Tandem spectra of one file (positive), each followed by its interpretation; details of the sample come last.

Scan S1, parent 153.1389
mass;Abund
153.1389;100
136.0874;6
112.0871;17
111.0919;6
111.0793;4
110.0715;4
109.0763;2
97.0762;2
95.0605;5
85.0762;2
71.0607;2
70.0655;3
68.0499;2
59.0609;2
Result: Composition C9H17N2+; not identified further. A better scan would help confirm this. tR 503 s.

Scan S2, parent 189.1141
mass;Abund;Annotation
189.1141;23;precursor
173.0826;8;C9H9N4+ (loss of CH4)
167.0068;8;
149.0825;100;C7H9N4+ (loss of C3H4)
148.9963;7;
148.0873;66;C8H10N3+ (loss of C2H3N)
147.0669;6;C7H7N4+ (loss of C3H6)
124.0873;9;C6H10N3+ (loss of C4H3N)
108.0557;9;C5H6N3+ (loss of C5H7N)
107.0606;59;C6H7N2+ (loss of C4H6N2)
85.0398;7;
80.0497;10;C5H6N+ (loss of C5H7N3)
67.0295;76;C3H3N2+ (loss of C7H10N2)
66.0343;11;C4H4N+ (loss of C6H9N3)
Result: Tentative composition C10H13N4+. Estimated probability 0.69. tR 506 s.

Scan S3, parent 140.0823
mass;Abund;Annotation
140.0823;31;precursor
123.0919;14;
122.0716;43;C6H8N3+ (loss of H2O)
108.0684;8;
100.0507;10;C3H6N3O+ (loss of C3H4)
99.0918;12;
99.0554;14;C4H7N2O+ (loss of C2H3N)
98.0714;100;C4H8N3+ (loss of C2H2O)
97.0762;13;C5H9N2+ (loss of HNCO)
95.0605;35;C5H7N2+ (loss of CH3NO)
82.0653;9;C5H8N+ (loss of CH2N2O)
58.0656;8;C3H8N+ (loss of C3H2N2O)
58.0293;8;C2H4NO+ (loss of C4H6N2)
56.0500;8;C3H6N+ (loss of C3H4N2O)
Result: Ion C6H10N3O+, likely [M+H]+ of C6H9N3O; structure open. Estimated probability 0.84. tR 504 s.

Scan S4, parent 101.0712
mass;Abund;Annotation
101.0712;8;precursor
86.0840;1;
84.0810;9;
83.0687;2;
83.0606;1;
74.0968;11;
72.0811;5;
72.0686;1;
60.0642;3;
60.0449;15;C2H6NO+ (loss of C2H3N)
59.0609;100;C2H7N2+ (loss of C2H2O)
58.0657;16;C3H8N+ (loss of HNCO)
58.0293;2;
56.0500;6;C3H6N+ (loss of CH3NO)
Result: Ion C4H9N2O+, likely [M+H]+ of C4H8N2O; structure open. Estimated probability 0.81. tR 505 s.

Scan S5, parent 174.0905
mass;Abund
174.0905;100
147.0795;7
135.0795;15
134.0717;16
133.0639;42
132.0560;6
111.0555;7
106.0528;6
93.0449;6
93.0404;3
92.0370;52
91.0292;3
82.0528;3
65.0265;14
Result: Precursor loses HCN to 147.0795. By mass alone: 134.0717 C7H8N3+, 132.0560 C7H6N3+. tR 511 s.

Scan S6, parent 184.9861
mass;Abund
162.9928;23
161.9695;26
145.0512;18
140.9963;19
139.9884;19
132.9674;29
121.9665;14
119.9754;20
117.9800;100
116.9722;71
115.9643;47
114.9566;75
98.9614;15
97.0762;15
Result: Reads as inorganic or metal-containing ion. A better scan would help confirm this. Estimated probability 0.78. tR 505 s.

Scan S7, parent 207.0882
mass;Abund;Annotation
179.0932;41;C8H11N4O+ (loss of CO)
166.1093;25;
165.1138;23;
165.0774;17;C7H9N4O+ (loss of C2H2O)
163.0979;25;C8H11N4+ (loss of CO2)
161.0824;20;C8H9N4+ (loss of CH2O2)
150.1031;21;
148.0874;14;C8H10N3+ (loss of CHNO2)
137.0826;100;C6H9N4+ (loss of C3H2O2)
124.0873;23;C6H10N3+ (loss of C3HNO2)
122.0715;28;C6H8N3+ (loss of C3H3NO2)
110.0715;22;C5H8N3+ (loss of C4H3NO2)
95.0605;22;C5H7N2+ (loss of C4H4N2O2)
83.0606;18;C4H7N2+ (loss of C5H4N2O2)
Result: Composition C9H11N4O2+; not identified further. A better scan would help confirm this. Estimated probability 0.95. tR 504 s.

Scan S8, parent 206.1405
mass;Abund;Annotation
206.1404;44;precursor
179.0931;60;
166.1089;19;C7H12N5+ (loss of C3H4)
165.1138;35;C8H13N4+ (loss of C2H3N)
165.0775;21;
164.0933;36;C7H10N5+ (loss of C3H6)
163.0981;19;C8H11N4+ (loss of C2H5N)
161.0826;26;C8H9N4+ (loss of C2H7N)
137.0826;100;C6H9N4+ (loss of C4H7N)
124.0873;20;C6H10N3+ (loss of C4H6N2)
122.0714;27;C6H8N3+ (loss of C4H8N2)
115.9643;22;
112.0872;30;C5H10N3+ (loss of C5H6N2)
95.0605;19;C5H7N2+ (loss of C5H9N3)
Result: Tentative composition C10H16N5+. Estimated probability 0.68. tR 505 s.

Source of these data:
Organism or sample type: Rattus norvegicus
Acquired on: Q Exactive
Run details: sex: female
Dataset: Nicotine Feeding Response Metabolomics
